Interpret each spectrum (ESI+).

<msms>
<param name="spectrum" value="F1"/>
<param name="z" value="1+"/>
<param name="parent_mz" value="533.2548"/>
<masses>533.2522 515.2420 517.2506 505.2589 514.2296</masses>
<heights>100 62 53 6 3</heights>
<ann>"C33H33N4O3+ (precursor)" "C33H31N4O2+ loss of H2O" "" "C32H33N4O2+ loss of CO" ""</ann>
</msms>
Best ion formula, uncertain: C33H33N4O3+. Likely class: Tetrapyrroles and derivatives. Confidence 0.66. Retention time: 10.8 min.
Candidates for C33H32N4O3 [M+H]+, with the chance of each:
- C=CC1=C(C)C2=NC1=CC1=NC(=CC3=C(C)C4=C(O)C5(O)C(=O)CCC6C(=C5C4=N3)NC(=C2)C6C)C(CC)=C1C 0.30
- other 0.70

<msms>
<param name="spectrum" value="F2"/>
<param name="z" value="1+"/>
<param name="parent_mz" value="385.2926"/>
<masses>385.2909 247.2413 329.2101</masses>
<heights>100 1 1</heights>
<ann>"C20H42NaO5+ (precursor)" "C18H31+" ""</ann>
</msms>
Likely 3,6,9,12-Tetraoxatetracosan-1-ol, CCCCCCCCCCCCOCCOCCOCCOCCO or a close isomer (C20H42O5, [M+Na]+). Likely class: Organooxygen compounds. Another ion of the same compound would help confirm this. Confidence 0.72. Retention time: 10.8 min.

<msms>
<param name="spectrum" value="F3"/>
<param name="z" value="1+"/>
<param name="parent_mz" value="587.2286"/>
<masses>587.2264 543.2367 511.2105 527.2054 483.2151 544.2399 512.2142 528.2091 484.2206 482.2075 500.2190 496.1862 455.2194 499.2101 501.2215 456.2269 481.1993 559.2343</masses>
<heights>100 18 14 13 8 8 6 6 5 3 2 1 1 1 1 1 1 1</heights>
<ann>"C35H31N4O5+ (precursor)" "C34H31N4O3+ loss of CO2" "C33H27N4O2+ loss of C2H4O3" "C33H27N4O3+ loss of C2H4O2" "" "" "" "" "" "" "C34H30NO3+ loss of CHN3O2" "" "" "C32H27N4O2+ loss of C3H4O3" "" "" "" ""</ann>
</msms>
Best ion formula, uncertain: C35H31N4O5+. A better scan would help confirm this. Confidence 0.73. Retention time: 10.8 min.
Candidates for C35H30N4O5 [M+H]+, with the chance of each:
- C=CC1=C(C)c2cc3[nH]c(c(C=CC(=O)O)c3C)c3c4nc(cc5[nH]c(cc1n2)c(C)c5C=C)C(C)=C4C(=O)C3C(=O)OC 0.27
- other 0.73

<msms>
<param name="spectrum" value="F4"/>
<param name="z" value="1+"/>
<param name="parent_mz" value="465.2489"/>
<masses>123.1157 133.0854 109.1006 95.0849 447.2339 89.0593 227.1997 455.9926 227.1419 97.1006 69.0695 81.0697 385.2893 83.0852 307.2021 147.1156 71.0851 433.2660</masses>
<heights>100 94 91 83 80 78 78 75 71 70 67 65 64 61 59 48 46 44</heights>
<ann>"C9H15+" "C6H13O3+" "C8H13+" "C7H11+" "" "C4H9O2+" "C14H27O2+" "" "C16H19O+" "C7H13+" "C5H9+" "C6H9+" "C20H42NaO5+ loss of SO3" "C6H11+" "" "C11H15+" "C5H11+" ""</ann>
</msms>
Ion C20H42NaO8S+, likely [M+Na]+ of C20H42O8S; structure open. A better scan would help confirm this. Confidence 0.72. Retention time: 10.8 min.
Candidates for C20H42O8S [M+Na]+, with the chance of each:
- CCCCCCCCCCCCOCCOCCOCCOCCOS(=O)(=O)O 0.17
- other 0.83

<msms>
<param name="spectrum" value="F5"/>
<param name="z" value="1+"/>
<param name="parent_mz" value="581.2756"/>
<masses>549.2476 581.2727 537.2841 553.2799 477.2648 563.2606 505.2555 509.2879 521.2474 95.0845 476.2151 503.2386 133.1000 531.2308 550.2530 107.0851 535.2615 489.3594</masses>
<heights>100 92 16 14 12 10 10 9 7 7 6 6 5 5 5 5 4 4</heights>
<ann>"C33H33N4O4+ loss of CH4O" "C34H37N4O5+ (precursor)" "C33H37N4O3+ loss of CO2" "C33H37N4O4+ loss of CO" "C33H35NO2+•" "" "" "C32H37N4O2+ loss of C2O3" "" "C7H11+" "C27H30N3O5+" "" "C10H13+" "" "" "C8H11+" "" ""</ann>
</msms>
Ion C34H37N4O5+, likely [M+H]+ of C34H36N4O5; structure open. Confidence 0.90. Retention time: 10.8 min.
Candidates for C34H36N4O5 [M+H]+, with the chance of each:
- C=CC1=C(C)c2cc3nc(c4c5[nH]c(cc6[nH]c(cc1n2)C(C)C6CC)c(C)c5C(=O)OC4=O)C(CCC(=O)OC)C3C 0.32
- other 0.68

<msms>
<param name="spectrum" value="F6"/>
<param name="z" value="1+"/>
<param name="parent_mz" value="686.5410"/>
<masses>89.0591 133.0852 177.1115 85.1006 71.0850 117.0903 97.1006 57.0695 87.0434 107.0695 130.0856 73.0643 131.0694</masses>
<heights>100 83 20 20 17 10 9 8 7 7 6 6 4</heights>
<ann>"C4H9O2+" "C6H13O3+" "C8H17O4+" "C6H13+" "C5H11+" "C6H13O2+" "C7H13+" "C4H9+" "C4H7O2+" "C4H11O3+" "" "C4H9O+" "C6H11O3+"</ann>
</msms>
[M+NH4]+ of C35H72O11; a weak lead is CCCCCCCCCCCCCCCOCCOCCOCCOCCOCCOCCOCCOCCOCCOCCO or something close to it. Likely class: Organooxygen compounds. Confidence 0.52. Retention time: 10.9 min.
Candidates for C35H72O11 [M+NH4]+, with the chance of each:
- CCCCCCCCCCCCCCCOCCOCCOCCOCCOCCOCCOCCOCCOCCOCCO 0.40
- other 0.60

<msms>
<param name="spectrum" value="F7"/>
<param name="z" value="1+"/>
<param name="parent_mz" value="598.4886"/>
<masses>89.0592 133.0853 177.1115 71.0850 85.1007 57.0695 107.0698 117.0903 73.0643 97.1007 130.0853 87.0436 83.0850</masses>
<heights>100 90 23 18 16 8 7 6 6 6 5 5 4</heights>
<ann>"" "" "" "C5H11+" "C6H13+" "C4H9+" "C4H11O3+" "C6H13O2+" "C4H9O+" "C7H13+" "" "C4H7O2+" "C6H11+"</ann>
</msms>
[M+NH4]+ of C31H64O9; a weak lead is CCCCCCCCCCCCCCCOCCOCCOCCOCCOCCOCCOCCOCCO or something close to it. Likely class: Organooxygen compounds. Confidence 0.63. Retention time: 10.9 min.
Candidates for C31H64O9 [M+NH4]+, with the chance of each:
- CCCCCCCCCCCCCCCOCCOCCOCCOCCOCCOCCOCCOCCO 0.63
- other 0.37

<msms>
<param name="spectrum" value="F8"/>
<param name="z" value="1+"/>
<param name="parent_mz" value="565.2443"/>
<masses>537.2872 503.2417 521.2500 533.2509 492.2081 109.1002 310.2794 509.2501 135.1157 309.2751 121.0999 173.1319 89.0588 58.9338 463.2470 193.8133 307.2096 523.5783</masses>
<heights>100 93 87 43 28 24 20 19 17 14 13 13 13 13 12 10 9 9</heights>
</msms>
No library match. Formula: undetermined. By mass alone: 173.1319 C13H17+, 135.1157 C10H15+, 109.1002 C8H13+, 89.0588 C4H9O2+. Retention time: 10.9 min.

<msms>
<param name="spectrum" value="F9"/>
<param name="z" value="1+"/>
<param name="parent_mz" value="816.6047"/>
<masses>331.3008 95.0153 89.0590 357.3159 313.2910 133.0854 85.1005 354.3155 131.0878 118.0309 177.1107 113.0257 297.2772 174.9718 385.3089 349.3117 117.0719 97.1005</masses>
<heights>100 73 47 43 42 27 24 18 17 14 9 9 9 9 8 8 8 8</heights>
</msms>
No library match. Formula: undetermined. By mass alone: 133.0854 C6H13O3+, 97.1005 C7H13+, 89.0590 C4H9O2+, 85.1005 C6H13+. Often a marker: 133.0854 (polyethylene glycol unit), 89.0590 (polyethylene glycol unit); isomers are possible. Retention time: 10.9 min.

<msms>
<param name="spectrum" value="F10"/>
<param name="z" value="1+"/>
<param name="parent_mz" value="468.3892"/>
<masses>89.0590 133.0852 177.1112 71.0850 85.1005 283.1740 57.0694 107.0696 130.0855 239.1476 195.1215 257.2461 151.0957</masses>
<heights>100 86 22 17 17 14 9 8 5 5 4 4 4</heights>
<ann>"" "" "" "C5H11+" "C6H13+" "C12H27O7+" "C4H9+" "C4H11O3+" "" "C10H23O6+" "C8H19O5+" "C16H33O2+" "C6H15O4+"</ann>
</msms>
[M+NH4]+ of C24H50O7; a weak lead is Hexaethylene glycol monododecyl ether, CCCCCCCCCCCCOCCOCCOCCOCCOCCOCCO or something close to it. Confidence 0.57. Retention time: 11.0 min.
Candidates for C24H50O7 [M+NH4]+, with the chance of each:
- Hexaethylene glycol monododecyl ether, CCCCCCCCCCCCOCCOCCOCCOCCOCCOCCO 0.57
- other 0.43

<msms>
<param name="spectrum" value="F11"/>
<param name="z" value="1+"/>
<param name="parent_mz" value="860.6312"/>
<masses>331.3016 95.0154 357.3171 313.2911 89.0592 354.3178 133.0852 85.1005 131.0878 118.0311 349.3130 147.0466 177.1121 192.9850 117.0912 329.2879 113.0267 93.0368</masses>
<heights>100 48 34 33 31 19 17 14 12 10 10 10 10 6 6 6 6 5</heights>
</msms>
Best ion formula, uncertain: C43H90NO15+. The call may need more than this one scan. Retention time: 11.0 min.

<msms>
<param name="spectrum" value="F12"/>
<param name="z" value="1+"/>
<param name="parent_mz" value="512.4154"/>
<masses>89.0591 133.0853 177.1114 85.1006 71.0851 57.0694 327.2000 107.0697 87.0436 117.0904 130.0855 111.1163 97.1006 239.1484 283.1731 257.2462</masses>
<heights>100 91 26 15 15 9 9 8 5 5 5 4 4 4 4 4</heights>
<ann>"C4H9O2+" "C6H13O3+" "C8H17O4+" "C6H13+" "C5H11+" "C4H9+" "C14H31O8+" "C4H11O3+" "C4H7O2+" "C6H13O2+" "" "C8H15+" "C7H13+" "C10H23O6+" "C12H27O7+" "C16H33O2+"</ann>
</msms>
[M+NH4]+ of C26H54O8; a weak lead is Dodecylheptaglycol, CCCCCCCCCCCCOCCOCCOCCOCCOCCOCCOCCO or something close to it. Likely class: Organooxygen compounds. Confidence 0.69. Retention time: 11.0 min.
Candidates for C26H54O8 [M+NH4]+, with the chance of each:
- Dodecylheptaglycol, CCCCCCCCCCCCOCCOCCOCCOCCOCCOCCOCCO 0.69
- other 0.31

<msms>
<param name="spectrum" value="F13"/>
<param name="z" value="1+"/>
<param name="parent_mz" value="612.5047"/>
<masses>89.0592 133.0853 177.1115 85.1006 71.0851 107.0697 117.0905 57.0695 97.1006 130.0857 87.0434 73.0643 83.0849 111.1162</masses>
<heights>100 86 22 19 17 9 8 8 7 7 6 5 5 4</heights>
<ann>"" "" "" "C6H13+" "C5H11+" "C4H11O3+" "C6H13O2+" "C4H9+" "C7H13+" "" "C4H7O2+" "C4H9O+" "C6H11+" "C8H15+"</ann>
</msms>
[M+NH4]+ of C32H66O9; a weak lead is CCCCCCCCCCCCCCCCOCCOCCOCCOCCOCCOCCOCCOCCO or something close to it. Likely class: Organooxygen compounds. Confidence 0.70. Retention time: 11.1 min.
Candidates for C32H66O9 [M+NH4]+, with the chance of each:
- CCCCCCCCCCCCCCCCOCCOCCOCCOCCOCCOCCOCCOCCO 0.70
- other 0.30

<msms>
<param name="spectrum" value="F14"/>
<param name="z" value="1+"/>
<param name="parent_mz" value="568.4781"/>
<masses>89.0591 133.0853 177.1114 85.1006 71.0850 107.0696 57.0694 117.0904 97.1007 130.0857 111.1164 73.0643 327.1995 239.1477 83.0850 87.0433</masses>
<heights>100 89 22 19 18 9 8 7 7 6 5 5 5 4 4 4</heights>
<ann>"" "" "" "C6H13+" "C5H11+" "C4H11O3+" "C4H9+" "C6H13O2+" "C7H13+" "" "C8H15+" "C4H9O+" "C14H31O8+" "C10H23O6+" "C6H11+" "C4H7O2+"</ann>
</msms>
[M+NH4]+ of C30H62O8; a weak lead is CCCCCCCCCCCCCCCCOCCOCCOCCOCCOCCOCCOCCO or something close to it. Confidence 0.68. Retention time: 11.1 min.
Candidates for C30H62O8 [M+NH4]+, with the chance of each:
- CCCCCCCCCCCCCCCCOCCOCCOCCOCCOCCOCCOCCO 0.68
- other 0.32

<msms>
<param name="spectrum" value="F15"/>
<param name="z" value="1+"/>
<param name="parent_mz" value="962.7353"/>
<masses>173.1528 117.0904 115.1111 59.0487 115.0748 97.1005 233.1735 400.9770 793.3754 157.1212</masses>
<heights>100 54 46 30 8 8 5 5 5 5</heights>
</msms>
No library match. Formula: undetermined. By mass alone: 173.1528 C10H21O2+, 117.0904 C6H13O2+, 115.1111 C7H15O+, 115.0748 C6H11O2+, 97.1005 C7H13+, 59.0487 C3H7O+. Retention time: 11.1 min.

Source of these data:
Source given for the study: environmental samples
Mass spectrometer: LTQ Orbitrap Elite
Sample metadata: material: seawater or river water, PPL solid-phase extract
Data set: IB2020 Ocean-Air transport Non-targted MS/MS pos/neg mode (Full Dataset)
